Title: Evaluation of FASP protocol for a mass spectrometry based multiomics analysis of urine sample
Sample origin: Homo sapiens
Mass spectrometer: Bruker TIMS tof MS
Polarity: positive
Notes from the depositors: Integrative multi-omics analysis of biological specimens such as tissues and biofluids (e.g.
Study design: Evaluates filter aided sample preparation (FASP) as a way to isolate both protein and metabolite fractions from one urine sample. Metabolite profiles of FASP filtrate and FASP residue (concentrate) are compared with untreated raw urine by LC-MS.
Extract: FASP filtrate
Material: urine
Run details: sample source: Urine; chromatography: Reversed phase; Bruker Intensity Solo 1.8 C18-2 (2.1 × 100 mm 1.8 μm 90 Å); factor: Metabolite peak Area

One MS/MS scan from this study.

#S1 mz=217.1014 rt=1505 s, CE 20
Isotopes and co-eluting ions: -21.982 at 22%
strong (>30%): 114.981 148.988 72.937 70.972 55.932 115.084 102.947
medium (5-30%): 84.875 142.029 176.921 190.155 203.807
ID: Reads as inorganic or metal-containing ion. A better scan would help confirm this.
